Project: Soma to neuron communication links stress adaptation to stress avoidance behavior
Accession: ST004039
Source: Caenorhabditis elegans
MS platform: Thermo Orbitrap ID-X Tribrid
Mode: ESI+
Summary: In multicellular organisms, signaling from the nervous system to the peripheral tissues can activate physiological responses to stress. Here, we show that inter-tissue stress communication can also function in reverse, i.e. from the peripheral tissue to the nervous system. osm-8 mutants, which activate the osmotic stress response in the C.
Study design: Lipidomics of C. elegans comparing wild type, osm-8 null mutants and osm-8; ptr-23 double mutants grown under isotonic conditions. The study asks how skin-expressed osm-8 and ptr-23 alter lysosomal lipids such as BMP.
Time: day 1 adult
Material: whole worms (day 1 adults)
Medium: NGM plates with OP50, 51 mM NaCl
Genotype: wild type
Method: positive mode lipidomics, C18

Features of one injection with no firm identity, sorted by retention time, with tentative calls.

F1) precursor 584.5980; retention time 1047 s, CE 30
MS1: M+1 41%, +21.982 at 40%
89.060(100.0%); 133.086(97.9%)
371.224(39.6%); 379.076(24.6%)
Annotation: Ion formula probably C37H78NO3+. This scan alone may not settle the call. Estimated probability 0.83.

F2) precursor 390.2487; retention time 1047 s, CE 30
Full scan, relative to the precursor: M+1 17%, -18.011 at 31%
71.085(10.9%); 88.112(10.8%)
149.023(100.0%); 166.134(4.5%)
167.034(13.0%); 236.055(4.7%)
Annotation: Small ions: 88.112 C5H14N+, 71.085 C5H11+. No confident formula. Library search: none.

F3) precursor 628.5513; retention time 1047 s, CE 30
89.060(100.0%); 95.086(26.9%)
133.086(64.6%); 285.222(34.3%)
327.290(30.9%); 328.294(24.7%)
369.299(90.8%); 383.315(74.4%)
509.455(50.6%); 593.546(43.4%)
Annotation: Small ions: 133.086 C6H13O3+, 95.086 C7H11+, 89.060 C4H9O2+. Commonly read as 133.086 (polyethylene glycol unit), 89.060 (polyethylene glycol unit), though other structures fit. No confident formula. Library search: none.
